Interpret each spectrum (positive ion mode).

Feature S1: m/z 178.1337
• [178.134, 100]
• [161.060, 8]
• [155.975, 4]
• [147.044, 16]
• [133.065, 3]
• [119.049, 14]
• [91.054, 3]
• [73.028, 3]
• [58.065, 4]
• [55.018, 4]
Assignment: Ion formula probably C10H16N3+. This spectrum alone may not be enough to confirm it. Eluted at 1.0 min.

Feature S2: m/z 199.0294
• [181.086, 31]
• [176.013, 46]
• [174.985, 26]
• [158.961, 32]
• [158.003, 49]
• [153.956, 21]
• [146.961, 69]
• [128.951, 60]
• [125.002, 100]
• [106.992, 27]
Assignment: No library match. Formula: undetermined. Eluted at 1.0 min.

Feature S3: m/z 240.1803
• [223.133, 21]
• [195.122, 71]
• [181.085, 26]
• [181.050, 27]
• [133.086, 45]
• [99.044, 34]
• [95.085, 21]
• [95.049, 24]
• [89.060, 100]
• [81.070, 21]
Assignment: Ion C10H26NO5+, likely [M+NH4]+ of C10H22O5; structure open. A better scan would help confirm this. Estimated probability 0.90. Eluted at 1.0 min.
Assigned peaks: 195.122: C8H19O5+ (loss of C2H7N); 99.044: C5H7O2+; 95.085: C7H11+; 95.049: C6H7O+; 89.060: C4H9O2+; 81.070: C6H9+

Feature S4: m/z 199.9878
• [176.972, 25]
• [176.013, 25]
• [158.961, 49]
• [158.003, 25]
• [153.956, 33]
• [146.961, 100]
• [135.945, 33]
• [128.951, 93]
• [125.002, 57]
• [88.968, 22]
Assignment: Reads as iron adduct ion (FeC5H8N2O3+). Estimated probability 0.95. Eluted at 1.0 min.

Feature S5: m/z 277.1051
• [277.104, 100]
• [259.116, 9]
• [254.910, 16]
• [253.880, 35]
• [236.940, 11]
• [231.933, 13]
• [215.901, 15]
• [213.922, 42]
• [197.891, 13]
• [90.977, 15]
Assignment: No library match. Formula: undetermined. Eluted at 1.1 min.

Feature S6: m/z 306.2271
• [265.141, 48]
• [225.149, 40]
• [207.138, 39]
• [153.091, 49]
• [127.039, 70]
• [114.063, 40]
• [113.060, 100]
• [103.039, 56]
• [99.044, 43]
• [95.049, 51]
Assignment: Ion formula probably C15H32NO5+. Estimated probability 0.59. Eluted at 1.1 min.
Assigned peaks: 225.149: C13H21O3+ (loss of C2H11NO2); 207.138: C13H19O2+ (loss of C2H13NO3); 153.091: C9H13O2+; 127.039: C6H7O3+; 113.060: C6H9O2+; 103.039: C4H7O3+; 99.044: C5H7O2+; 95.049: C6H7O+

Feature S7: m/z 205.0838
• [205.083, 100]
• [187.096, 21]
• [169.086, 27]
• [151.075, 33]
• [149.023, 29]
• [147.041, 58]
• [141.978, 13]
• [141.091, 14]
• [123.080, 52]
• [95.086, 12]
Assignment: Ion formula probably C10H14NaO3+. Estimated probability 0.59. Eluted at 1.1 min.
Assigned peaks: 205.083: C10H14NaO3+ (precursor); 169.086: C9H13O3+ (loss of CHNa); 151.075: C9H11O2+ (loss of CH3NaO); 147.041: C7H8NaO2+ (loss of C3H6O); 141.091: C8H13O2+ (loss of C2HNaO); 123.080: C8H11O+ (loss of C2H3NaO2); 95.086: C7H11+

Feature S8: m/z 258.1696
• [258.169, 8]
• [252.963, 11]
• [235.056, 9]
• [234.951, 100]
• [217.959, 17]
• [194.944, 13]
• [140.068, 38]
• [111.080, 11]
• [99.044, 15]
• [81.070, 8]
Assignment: Ion formula probably C13H24NO4+. Much of the strong signal is not assigned to this ion. Eluted at 1.1 min.

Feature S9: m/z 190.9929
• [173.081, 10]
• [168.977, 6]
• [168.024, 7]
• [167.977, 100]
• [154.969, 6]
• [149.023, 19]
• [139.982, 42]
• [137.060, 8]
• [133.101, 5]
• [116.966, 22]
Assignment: Likely inorganic or metal-containing ion. Estimated probability 0.80. Eluted at 1.1 min.

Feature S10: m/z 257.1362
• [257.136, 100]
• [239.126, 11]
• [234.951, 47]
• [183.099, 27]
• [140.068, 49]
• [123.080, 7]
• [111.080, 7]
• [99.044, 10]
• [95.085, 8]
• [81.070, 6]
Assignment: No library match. Formula: undetermined. Precursor loses H2O to 239.126. Small ions: 111.080 C7H11O+, 99.044 C5H7O2+, 95.085 C7H11+, 81.070 C6H9+. Eluted at 1.2 min.

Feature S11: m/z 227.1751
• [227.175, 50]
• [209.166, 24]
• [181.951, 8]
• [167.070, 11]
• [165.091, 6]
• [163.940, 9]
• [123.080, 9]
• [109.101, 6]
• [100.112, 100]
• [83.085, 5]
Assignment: Ion formula probably C12H23N2O2+. Estimated probability 0.88. Eluted at 1.2 min.
Assigned peaks: 227.175: C12H23N2O2+ (precursor); 123.080: C8H11O+; 109.101: C8H13+; 100.112: C6H14N+; 83.085: C6H11+

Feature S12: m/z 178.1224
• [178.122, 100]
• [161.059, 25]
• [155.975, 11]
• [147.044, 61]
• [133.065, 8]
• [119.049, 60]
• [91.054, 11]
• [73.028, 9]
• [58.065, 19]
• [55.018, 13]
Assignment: The ion is C11H16NO+. Estimated probability 0.94. Eluted at 1.2 min.
Assigned peaks: 178.122: C11H16NO+ (precursor); 133.065: C9H9O+ (loss of C2H7N); 119.049: C8H7O+ (loss of C3H9N); 91.054: C7H7+ (loss of C4H9NO); 58.065: C3H8N+; 55.018: C3H3O+
Chance of each structure for C11H16NO [M]+: trimethyl(phenacyl)azanium, C[N+](C)(C)CC(=O)c1ccccc1 (0.33); none of these (0.67)

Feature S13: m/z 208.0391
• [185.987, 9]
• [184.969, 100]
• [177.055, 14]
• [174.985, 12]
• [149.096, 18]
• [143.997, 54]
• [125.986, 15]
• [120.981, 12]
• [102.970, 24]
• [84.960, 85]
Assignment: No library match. Formula: undetermined. Eluted at 1.2 min.

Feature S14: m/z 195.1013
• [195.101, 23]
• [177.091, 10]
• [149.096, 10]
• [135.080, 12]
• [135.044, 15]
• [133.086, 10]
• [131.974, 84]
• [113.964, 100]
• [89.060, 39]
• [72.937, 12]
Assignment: Ion C11H15O3+, likely [M+H]+ of C11H14O3; structure open. Much of the strong signal is not assigned to this ion. Eluted at 1.2 min.

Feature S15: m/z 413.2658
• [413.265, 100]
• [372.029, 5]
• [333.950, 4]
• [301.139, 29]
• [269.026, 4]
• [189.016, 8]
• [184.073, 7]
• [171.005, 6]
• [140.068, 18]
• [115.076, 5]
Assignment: The ion is C24H38NaO4+. Eluted at 1.2 min.

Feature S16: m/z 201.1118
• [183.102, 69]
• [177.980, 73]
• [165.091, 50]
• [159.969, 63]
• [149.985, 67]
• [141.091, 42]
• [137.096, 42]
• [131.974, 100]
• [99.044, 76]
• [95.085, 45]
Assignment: Ion formula probably C10H17O4+. Estimated probability 0.81. Eluted at 1.2 min.
Assigned peaks: 183.102: C10H15O3+ (loss of H2O); 165.091: C10H13O2+ (loss of 2 H2O); 141.091: C8H13O2+ (loss of C2H4O2); 137.096: C9H13O+ (loss of CH2O2 + H2O); 99.044: C5H7O2+; 95.085: C7H11+

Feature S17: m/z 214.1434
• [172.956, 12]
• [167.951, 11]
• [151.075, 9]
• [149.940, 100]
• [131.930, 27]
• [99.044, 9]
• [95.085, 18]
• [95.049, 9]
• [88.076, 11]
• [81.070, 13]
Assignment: Ion C11H20NO3+, likely [M+NH4]+ of C11H16O3; structure open. Much of the strong signal is not assigned to this ion. Eluted at 1.2 min.

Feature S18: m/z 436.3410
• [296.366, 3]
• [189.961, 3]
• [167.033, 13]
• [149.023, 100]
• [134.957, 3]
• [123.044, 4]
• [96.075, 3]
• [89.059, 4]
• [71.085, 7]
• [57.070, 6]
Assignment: Ion C26H46NO4+, likely [M+NH4]+ of C26H42O4; structure open. Class: Benzene and substituted derivatives. Estimated probability 0.91. Eluted at 1.3 min.
Assigned peaks: 167.033: C8H7O4+; 149.023: C8H5O3+; 71.085: C5H11+; 57.070: C4H9+
Chance of each structure for C26H42O4 [M+NH4]+: Dinonyl phthalate, CCCCCCCCCOC(=O)c1ccccc1C(=O)OCCCCCCCCC (0.11); Octyl decyl phthalate, CCCCCCCCCCOC(=O)c1ccccc1C(=O)OCCCCCCCC (0.05); 1-O-heptyl 2-O-undecyl benzene-1,2-dicarboxylate, CCCCCCCCCCCOC(=O)c1ccccc1C(=O)OCCCCCCC (0.04); bis(2-ethylheptyl) benzene-1,2-dicarboxylate, CCCCCC(CC)COC(=O)c1ccccc1C(=O)OCC(CC)CCCCC (0.03); none of these (0.77)

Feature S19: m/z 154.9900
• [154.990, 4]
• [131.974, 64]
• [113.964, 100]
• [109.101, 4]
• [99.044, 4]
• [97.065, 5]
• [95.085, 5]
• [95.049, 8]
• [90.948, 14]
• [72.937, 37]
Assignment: Likely inorganic or metal-containing ion. Estimated probability 0.80. Eluted at 1.3 min.

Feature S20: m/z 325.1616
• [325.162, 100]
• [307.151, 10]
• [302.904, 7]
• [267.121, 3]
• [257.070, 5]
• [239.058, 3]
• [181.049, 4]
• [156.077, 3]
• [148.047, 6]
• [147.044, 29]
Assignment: Ion formula probably C15H26NaO6+. A better scan would help confirm this. Estimated probability 0.90. Eluted at 1.3 min.
Assigned peaks: 325.162: C15H26NaO6+ (precursor); 307.151: C15H24NaO5+ (loss of H2O); 267.121: C12H20NaO5+ (loss of C3H6O); 147.044: C9H7O2+

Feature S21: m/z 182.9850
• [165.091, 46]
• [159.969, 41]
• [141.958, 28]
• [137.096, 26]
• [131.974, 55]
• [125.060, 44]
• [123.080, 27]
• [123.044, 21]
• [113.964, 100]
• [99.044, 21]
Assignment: Reads as iron adduct ion (FeC5H7N2O2+). Estimated probability 0.93. Eluted at 1.3 min.

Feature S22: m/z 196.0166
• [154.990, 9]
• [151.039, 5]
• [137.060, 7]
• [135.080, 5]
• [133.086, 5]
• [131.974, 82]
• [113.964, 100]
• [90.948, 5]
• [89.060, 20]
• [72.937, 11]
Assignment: Reads as iron adduct ion (FeC6H10N3O+). Estimated probability 0.73. Eluted at 1.3 min.

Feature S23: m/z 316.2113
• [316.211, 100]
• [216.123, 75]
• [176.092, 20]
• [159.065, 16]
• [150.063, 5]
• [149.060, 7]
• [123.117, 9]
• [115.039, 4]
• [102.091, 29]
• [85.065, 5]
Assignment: Tentatively COC(=O)CCC(=O)OCCN1C(C)(C)CC(O)CC1(C)C (C16H29NO5, [M+H]+). Estimated probability 0.64. Eluted at 1.3 min.
Assigned peaks: 316.211: C16H30NO5+ (precursor); 216.123: C10H18NO4+; 176.092: C7H14NO4+; 159.065: C7H11O4+; 149.060: C9H9O2+; 123.117: C9H15+; 115.039: C5H7O3+; 102.091: C5H12NO+; 85.065: C5H9O+
Chance of each structure for C16H29NO5 [M+H]+: COC(=O)CCC(=O)OCCN1C(C)(C)CC(O)CC1(C)C (0.64); C=C(CC(=O)OC)OOCCN1C(C)(C)CC(O)CC1(C)C (0.06); COC(=O)CCC(=O)OCCN1C(C)(C)CCC(O)C1(C)C (0.03); none of these (0.27)

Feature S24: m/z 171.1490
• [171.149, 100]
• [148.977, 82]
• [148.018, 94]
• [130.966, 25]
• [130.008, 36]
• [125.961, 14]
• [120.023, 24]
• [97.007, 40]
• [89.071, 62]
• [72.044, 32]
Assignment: The ion is C9H19N2O+. A better scan would help confirm this. Much of the strong signal is not assigned to this ion. Eluted at 1.3 min.

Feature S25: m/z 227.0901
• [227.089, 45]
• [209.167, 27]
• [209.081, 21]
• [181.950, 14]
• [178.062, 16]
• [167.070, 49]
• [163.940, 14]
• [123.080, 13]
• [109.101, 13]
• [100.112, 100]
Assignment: Ion C11H15O5+, likely [M+H]+ of C11H14O5; structure open. Eluted at 1.3 min.

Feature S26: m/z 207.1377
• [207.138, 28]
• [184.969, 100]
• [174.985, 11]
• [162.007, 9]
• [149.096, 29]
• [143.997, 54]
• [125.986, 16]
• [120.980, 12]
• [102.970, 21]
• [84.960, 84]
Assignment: The ion is C13H19O2+. A better scan would help confirm this. Much of the strong signal is not assigned to this ion. Eluted at 1.3 min.

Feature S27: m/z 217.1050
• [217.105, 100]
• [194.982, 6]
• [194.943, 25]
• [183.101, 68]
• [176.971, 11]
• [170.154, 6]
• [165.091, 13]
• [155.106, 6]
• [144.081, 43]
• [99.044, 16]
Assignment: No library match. Formula: undetermined. Small ions: 155.106 C9H15O2+, 99.044 C5H7O2+. Eluted at 1.3 min.

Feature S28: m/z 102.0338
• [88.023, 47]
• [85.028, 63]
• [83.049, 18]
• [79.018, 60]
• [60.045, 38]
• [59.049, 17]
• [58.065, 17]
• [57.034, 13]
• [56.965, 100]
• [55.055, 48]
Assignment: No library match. Formula: undetermined. Eluted at 1.3 min.

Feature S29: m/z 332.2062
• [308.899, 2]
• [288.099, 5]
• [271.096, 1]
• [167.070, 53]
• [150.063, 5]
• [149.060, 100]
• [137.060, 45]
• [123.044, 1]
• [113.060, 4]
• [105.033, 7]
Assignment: Ion C16H30NO6+, likely [M+NH4]+ of C16H26O6; structure open. A better scan would help confirm this. Estimated probability 0.72. Eluted at 1.3 min.
Assigned peaks: 167.070: C9H11O3+; 149.060: C9H9O2+; 137.060: C8H9O2+; 105.033: C7H5O+

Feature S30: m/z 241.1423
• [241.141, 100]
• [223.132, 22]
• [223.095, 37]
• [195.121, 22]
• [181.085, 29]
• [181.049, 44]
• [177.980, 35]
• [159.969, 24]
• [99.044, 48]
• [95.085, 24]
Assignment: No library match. Formula: undetermined. Precursor loses H2O to 223.132, C6H10O4 to 95.085. Small ions: 99.044 C5H7O2+, 95.085 C7H11+. Eluted at 1.3 min.

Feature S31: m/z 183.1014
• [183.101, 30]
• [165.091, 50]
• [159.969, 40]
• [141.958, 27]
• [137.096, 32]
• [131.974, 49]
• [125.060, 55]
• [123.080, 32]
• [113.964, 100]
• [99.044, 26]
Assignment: Ion C10H15O3+, likely [M+H]+ of C10H14O3; structure open. Estimated probability 0.79. Eluted at 1.3 min.
Assigned peaks: 183.101: C10H15O3+ (precursor); 165.091: C10H13O2+ (loss of H2O); 137.096: C9H13O+ (loss of CH2O2); 125.060: C7H9O2+ (loss of C3H6O); 123.080: C8H11O+ (loss of C2H4O2); 99.044: C5H7O2+ (loss of C5H8O)

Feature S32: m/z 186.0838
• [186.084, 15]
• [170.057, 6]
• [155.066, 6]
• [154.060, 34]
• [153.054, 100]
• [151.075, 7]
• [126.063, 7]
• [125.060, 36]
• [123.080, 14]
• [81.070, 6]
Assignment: Likely 3,4,5-Trimethoxyphenol, COc1cc(O)cc(OC)c1OC or a close isomer (C9H12O4, [M+H]+). Class: Phenols. What was isolated is the M+1 isotope of that ion. Estimated probability 0.73. Eluted at 1.4 min.

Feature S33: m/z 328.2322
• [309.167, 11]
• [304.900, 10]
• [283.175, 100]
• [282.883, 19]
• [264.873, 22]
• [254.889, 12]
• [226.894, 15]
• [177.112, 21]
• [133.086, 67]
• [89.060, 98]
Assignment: Ion formula probably C14H34NO7+. Class: Organooxygen compounds. Estimated probability 0.71. Eluted at 1.4 min.
Assigned peaks: 283.175: C12H27O7+ (loss of C2H7N); 177.112: C8H17O4+; 133.086: C6H13O3+; 89.060: C4H9O2+
Chance of each structure for C14H30O7 [M+NH4]+: CCOCCOCCOCCOCCOCCOCCO (0.28); CCC(O)COCCOCCOCCOCCOCCO (0.07); none of these (0.65)

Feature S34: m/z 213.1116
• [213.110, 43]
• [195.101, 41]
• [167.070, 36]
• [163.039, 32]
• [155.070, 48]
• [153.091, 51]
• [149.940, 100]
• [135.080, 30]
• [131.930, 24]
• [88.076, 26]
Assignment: Ion C11H17O4+, likely [M+H]+ of C11H16O4; structure open. Estimated probability 0.96. Eluted at 1.4 min.
Assigned peaks: 213.110: C11H17O4+ (precursor); 195.101: C11H15O3+ (loss of H2O); 167.070: C9H11O3+ (loss of C2H6O); 155.070: C8H11O3+ (loss of C3H6O); 153.091: C9H13O2+ (loss of C2H4O2); 135.080: C9H11O+ (loss of C2H6O3)

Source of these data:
Source given for the study: built environment
Acquired on: Q Exactive
Preparation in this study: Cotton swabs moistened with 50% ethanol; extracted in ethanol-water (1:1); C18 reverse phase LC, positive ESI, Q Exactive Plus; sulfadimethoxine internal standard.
Material: metal surface swab
Method: C18 positive ESI Q Exactive Plus
Setting: office building
Surface location: MensRestroom_DoorHandle
Extract: 50% ethanol
Data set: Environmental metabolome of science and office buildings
